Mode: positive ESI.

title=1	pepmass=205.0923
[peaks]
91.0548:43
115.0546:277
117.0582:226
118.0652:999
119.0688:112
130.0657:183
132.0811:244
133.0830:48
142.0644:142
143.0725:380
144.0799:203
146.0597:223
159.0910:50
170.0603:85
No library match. No formula scored well. Small ions: 132.0811 C9H10N+, 130.0657 C9H8N+. Commonly read as 130.0657 (indole methylene), though other structures fit. RT = 926 s

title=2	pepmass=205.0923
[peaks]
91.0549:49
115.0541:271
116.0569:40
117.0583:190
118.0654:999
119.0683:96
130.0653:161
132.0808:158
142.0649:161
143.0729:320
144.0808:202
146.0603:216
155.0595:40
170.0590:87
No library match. No formula scored well. Small ions: 130.0653 C9H8N+. Commonly read as 130.0653 (indole methylene), though other structures fit. RT = 929 s

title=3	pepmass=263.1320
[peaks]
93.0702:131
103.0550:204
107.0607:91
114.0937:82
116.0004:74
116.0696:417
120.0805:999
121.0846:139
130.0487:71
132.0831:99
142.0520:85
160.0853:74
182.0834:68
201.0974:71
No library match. No formula scored well. Small ions: 116.0696 C5H10NO2+, 103.0550 C8H7+, 93.0702 C7H9+. RT = 929 s

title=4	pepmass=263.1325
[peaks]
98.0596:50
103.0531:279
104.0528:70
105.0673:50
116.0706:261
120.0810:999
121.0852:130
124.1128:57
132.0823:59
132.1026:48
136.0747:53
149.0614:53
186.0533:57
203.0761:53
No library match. No formula scored well. Small ions: 124.1128 C8H14N+, 120.0810 C8H10N+, 116.0706 C5H10NO2+. Commonly read as 120.0810 (phenylalanine immonium), though other structures fit. RT = 932 s

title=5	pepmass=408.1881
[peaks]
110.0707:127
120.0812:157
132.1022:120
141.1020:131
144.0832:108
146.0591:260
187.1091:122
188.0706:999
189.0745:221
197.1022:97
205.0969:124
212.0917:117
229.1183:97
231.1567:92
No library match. No formula scored well. Small ions: 120.0812 C8H10N+. Commonly read as 120.0812 (phenylalanine immonium), though other structures fit. RT = 934 s

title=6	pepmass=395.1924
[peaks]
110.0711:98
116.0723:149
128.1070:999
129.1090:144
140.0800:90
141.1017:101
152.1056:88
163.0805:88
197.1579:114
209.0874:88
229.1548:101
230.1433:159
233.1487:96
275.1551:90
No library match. No formula scored well. Small ions: 116.0723 C5H10NO2+. RT = 940 s

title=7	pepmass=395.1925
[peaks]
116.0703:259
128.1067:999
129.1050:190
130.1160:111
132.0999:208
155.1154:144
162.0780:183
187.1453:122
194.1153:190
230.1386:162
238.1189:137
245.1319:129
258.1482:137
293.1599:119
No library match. No formula scored well. Small ions: 116.0703 C5H10NO2+. RT = 941 s

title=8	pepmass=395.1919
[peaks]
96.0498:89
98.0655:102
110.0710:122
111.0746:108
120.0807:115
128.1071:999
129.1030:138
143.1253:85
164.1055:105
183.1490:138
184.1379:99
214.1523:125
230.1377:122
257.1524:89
Best ion formula, uncertain: C18H27N4O6+. The call may need more than this one scan. RT = 942 s.
Peak assignments: 110.0710 = C5H8N3+ | 120.0807 = C8H10N+ | 128.1071 = C7H14NO+ | 129.1030 = C6H13N2O+ | 183.1490 = C10H19N2O+ | 230.1377 = C11H20NO4+

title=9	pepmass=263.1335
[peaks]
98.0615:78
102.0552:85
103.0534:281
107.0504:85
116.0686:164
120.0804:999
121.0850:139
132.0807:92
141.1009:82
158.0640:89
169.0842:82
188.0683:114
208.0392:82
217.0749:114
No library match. No formula scored well. Small ions: 102.0552 C4H8NO2+. RT = 949 s

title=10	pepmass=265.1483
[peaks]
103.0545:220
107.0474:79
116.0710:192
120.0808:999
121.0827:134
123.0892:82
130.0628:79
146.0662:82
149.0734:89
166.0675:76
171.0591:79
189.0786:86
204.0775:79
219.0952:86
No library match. No formula scored well. Small ions: 103.0545 C8H7+. RT = 958 s

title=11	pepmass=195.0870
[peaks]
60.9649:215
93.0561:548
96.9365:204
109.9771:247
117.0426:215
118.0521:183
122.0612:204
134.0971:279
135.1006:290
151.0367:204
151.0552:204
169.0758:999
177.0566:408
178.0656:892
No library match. No formula scored well. Small ions: 135.1006 C6H15O3+. RT = 958 s

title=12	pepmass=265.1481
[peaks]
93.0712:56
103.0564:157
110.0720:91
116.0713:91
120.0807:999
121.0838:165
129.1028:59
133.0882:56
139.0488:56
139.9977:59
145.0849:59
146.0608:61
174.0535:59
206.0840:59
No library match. No formula scored well. Small ions: 93.0712 C7H9+. RT = 959 s

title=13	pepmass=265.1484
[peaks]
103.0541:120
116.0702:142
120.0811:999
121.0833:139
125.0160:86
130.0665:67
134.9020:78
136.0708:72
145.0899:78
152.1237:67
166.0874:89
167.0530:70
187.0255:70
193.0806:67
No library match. No formula scored well. Small ions: 120.0811 C8H10N+, 116.0702 C5H10NO2+. Commonly read as 120.0811 (phenylalanine immonium), though other structures fit. RT = 965 s

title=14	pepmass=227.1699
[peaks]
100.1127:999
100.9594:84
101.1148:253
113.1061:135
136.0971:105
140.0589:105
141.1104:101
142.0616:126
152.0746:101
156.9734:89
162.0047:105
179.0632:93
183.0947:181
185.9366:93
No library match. No formula scored well. Small ions: 136.0971 C5H14NO3+. RT = 969 s

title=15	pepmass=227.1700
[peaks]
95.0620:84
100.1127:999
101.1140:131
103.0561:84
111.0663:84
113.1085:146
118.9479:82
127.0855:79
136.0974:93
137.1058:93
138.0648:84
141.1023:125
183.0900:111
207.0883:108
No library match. No formula scored well. RT = 971 s

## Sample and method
Source: Pseudomonas aeruginosa
Mass spectrometer: maXis
Preparation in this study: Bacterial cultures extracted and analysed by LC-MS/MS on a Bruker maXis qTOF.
Run details: strain: PAO1; genotype: wild type
Data set: Paeruginosa PAO1 - PhzF2 metabolomics
Repository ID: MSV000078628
